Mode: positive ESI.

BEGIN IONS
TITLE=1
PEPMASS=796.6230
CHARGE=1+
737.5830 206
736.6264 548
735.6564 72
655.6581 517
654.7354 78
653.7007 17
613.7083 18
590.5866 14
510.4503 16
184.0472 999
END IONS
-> Tentative composition C46H87NO7P+. This scan alone may not settle the call. It comes off at 1312 s.

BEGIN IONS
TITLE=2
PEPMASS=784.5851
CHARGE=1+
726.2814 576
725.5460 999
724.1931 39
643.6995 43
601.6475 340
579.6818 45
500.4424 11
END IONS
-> A weak lead: PC 34:0, C42H84NO8P, [M+Na]+. This scan alone may not settle the call. Estimated probability 0.62. It comes off at 1325 s.
Peak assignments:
725.5460 C40H79NaO7P+

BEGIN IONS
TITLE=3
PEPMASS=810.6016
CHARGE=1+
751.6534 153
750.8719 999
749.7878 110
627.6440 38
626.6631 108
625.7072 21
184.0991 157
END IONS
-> Tentative composition C46H85NO8P+. This scan alone may not settle the call. Much of the strong signal is not assigned to this ion. It comes off at 1246 s.

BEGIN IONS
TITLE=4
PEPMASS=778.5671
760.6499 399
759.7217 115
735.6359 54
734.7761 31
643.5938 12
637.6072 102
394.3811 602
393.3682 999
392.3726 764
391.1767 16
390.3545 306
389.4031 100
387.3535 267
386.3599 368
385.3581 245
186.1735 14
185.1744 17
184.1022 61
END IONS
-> Tentative composition C45H79NO7P+. What was isolated is the M+2 isotope of that ion. It comes off at 1295 s.

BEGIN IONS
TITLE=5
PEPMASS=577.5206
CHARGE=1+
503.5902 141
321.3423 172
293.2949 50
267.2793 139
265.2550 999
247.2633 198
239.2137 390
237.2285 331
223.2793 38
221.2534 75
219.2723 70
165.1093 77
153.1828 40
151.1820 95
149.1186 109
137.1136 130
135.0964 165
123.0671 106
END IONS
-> Tentative composition C37H69O4+. Much of the strong signal is not assigned to this ion. It comes off at 1265 s.

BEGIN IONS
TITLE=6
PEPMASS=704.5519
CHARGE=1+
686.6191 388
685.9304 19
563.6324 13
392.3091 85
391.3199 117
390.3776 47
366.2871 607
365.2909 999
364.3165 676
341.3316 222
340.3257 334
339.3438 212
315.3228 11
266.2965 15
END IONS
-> Tentative composition C39H77NO7P+. What was isolated is the M+2 isotope of that ion. It comes off at 1311 s.

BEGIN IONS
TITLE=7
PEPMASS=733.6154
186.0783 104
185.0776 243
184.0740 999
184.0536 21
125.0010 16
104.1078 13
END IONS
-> Tentative composition C41H84N2O6P+. Class: Sphingolipids. What was isolated is the M+2 isotope of that ion. Estimated probability 0.85. It comes off at 1232 s.

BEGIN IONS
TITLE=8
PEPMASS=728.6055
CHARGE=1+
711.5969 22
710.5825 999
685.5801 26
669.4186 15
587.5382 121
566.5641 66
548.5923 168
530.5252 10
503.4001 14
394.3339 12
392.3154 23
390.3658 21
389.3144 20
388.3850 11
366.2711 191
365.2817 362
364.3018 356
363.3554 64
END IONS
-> Tentative composition C42H82NO8+. This scan alone may not settle the call. Much of the strong signal is not assigned to this ion. It comes off at 1270 s.

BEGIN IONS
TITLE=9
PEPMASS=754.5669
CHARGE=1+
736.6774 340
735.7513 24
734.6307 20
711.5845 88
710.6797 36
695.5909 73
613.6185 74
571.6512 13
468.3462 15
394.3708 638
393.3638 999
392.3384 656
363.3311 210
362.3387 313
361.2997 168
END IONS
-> Tentative composition C43H79NO7P+. What was isolated is the M+2 isotope of that ion. It comes off at 1320 s.

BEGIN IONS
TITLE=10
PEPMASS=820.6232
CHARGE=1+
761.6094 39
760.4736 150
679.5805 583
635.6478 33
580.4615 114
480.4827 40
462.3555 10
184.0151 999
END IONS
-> Tentative composition C48H87NO7P+. This scan alone may not settle the call. It comes off at 1283 s.

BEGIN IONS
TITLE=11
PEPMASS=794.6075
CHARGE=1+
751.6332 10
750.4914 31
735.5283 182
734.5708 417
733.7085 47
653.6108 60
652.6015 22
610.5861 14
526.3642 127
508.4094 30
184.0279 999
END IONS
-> Tentative composition C46H85NO7P+. This scan alone may not settle the call. It comes off at 1298 s.

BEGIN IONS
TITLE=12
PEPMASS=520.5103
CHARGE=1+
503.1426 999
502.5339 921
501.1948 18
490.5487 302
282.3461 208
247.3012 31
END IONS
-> Composition C34H66NO2+; not identified further. This scan alone may not settle the call. Much of the strong signal is not assigned to this ion. It comes off at 1253 s.

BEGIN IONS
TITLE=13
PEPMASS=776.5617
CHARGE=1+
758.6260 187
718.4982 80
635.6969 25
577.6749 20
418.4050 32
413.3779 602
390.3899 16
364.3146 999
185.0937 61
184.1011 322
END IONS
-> Composition C45H79NO7P+; not identified further. Class: Glycerophospholipids. This scan alone may not settle the call. Estimated probability 0.93. It comes off at 1256 s.
Peak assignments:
185.0937 C6H18O4P+

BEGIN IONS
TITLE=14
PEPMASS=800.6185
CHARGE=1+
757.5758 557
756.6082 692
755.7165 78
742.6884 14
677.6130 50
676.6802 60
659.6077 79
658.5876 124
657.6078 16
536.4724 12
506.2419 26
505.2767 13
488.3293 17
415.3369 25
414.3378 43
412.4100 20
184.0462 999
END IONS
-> Tentative composition C45H87NO8P+. This scan alone may not settle the call. Estimated probability 0.71. It comes off at 1301 s.
Peak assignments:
757.5758 C43H82O8P+
414.3378 C27H44NO2+

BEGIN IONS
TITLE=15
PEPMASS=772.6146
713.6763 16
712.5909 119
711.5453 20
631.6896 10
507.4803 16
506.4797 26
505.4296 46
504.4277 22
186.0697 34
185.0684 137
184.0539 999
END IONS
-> Tentative composition C44H85NO7P+. What was isolated is the M+2 isotope of that ion. Estimated probability 0.80. It comes off at 1299 s.

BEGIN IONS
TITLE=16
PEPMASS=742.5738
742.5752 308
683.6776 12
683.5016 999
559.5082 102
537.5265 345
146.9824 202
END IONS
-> Tentative composition C40H82NNaO7P+. Class: Glycerophospholipids. Estimated probability 0.71. It comes off at 1295 s.
Peak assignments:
742.5752 C40H82NNaO7P+ (precursor)
683.5016 C37H73NaO7P+
559.5082 C35H68NaO3+
537.5265 C35H69O3+
146.9824 C2H5NaO4P+

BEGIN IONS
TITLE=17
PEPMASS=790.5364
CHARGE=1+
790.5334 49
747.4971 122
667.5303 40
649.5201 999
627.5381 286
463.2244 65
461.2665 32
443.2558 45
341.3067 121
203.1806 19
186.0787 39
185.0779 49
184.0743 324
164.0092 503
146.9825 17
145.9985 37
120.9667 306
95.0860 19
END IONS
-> Tentative composition C43H78NNaO8P+. This scan alone may not settle the call. Estimated probability 0.77. It comes off at 1274 s.
Peak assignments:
790.5334 C43H78NNaO8P+ (precursor)
747.4971 C41H73NaO8P+
627.5381 C41H71O4+
463.2244 C23H37NaO6P+
443.2558 C21H41NaO6P+
341.3067 C21H41O3+
164.0092 C2H8NNaO4P+

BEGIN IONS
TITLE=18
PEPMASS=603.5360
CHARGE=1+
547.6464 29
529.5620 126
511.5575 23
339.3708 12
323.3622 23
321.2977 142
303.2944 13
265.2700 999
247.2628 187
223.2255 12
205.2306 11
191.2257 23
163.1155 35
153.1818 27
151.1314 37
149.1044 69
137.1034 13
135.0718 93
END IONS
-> Composition C39H71O4+; not identified further. This scan alone may not settle the call. Much of the strong signal is not assigned to this ion. It comes off at 1274 s.

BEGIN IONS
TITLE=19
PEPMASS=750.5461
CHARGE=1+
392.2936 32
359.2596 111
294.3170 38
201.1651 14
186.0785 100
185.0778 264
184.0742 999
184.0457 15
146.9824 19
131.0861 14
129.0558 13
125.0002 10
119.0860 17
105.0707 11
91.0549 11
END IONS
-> Tentative composition C43H77NO7P+. Class: Glycerophospholipids. Estimated probability 0.82. It comes off at 1256 s.
Peak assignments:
359.2596 C23H35O3+
184.0742 C5H15NO4P+

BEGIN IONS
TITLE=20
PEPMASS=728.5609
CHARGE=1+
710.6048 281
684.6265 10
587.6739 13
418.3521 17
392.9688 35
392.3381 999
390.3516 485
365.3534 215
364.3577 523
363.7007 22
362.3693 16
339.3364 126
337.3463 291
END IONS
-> Tentative composition C41H79NO7P+. It comes off at 1332 s.

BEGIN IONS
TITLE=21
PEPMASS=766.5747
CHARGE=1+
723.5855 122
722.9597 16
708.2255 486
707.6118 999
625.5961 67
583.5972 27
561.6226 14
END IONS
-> Tentative composition C44H81NO7P+. This scan alone may not settle the call. It comes off at 1288 s.

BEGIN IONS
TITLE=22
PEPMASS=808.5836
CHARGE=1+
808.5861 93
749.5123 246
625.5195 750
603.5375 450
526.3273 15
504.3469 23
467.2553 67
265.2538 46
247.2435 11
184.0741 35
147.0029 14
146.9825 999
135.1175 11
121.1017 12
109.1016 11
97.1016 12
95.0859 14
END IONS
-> Composition C44H84NNaO8P+; not identified further. Estimated probability 0.95. It comes off at 1243 s.
Peak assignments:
808.5861 C44H84NNaO8P+ (precursor)
749.5123 C41H75NaO8P+
603.5375 C39H71O4+
467.2553 C23H41NaO6P+
265.2538 C18H33O+
146.9825 C2H5NaO4P+

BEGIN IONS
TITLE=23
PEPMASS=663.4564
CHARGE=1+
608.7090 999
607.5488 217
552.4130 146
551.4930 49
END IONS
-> Composition C42H64O4P+; not identified further. This scan alone may not settle the call. Much of the strong signal is not assigned to this ion. It comes off at 1276 s.

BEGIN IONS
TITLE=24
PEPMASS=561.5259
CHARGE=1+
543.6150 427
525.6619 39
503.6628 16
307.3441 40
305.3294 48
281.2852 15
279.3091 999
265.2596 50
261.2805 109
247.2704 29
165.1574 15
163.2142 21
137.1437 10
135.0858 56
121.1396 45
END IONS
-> Tentative composition C37H69O3+. This scan alone may not settle the call. Much of the strong signal is not assigned to this ion. It comes off at 1313 s.

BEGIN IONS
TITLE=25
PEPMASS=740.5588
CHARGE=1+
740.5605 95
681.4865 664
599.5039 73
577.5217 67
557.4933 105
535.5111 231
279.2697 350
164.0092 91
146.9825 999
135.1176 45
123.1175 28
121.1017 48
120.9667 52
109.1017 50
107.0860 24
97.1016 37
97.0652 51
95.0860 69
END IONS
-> Likely formula C40H80NO7P ([M+Na]+, ion C40H80NNaO7P+). Class: Glycerophospholipids. Estimated probability 0.88. It comes off at 1281 s.
Peak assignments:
740.5605 C40H80NNaO7P+ (precursor)
681.4865 C37H71NaO7P+
577.5217 C37H69O4+
535.5111 C35H67O3+
279.2697 C19H35O+
164.0092 C2H8NNaO4P+
146.9825 C2H5NaO4P+
135.1176 C10H15+
121.1017 C9H13+
109.1017 C8H13+
97.0652 C6H9O+
95.0860 C7H11+

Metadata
Organism or sample type: Homo sapiens
Instrument: LTQ Orbitrap Velos
Preparation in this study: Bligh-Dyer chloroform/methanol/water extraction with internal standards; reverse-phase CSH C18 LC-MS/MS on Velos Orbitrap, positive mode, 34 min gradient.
Sample metadata: strain: HEK293T; material: cells; treatment: viral protein orf6 plasmid; time: 48 h
Title: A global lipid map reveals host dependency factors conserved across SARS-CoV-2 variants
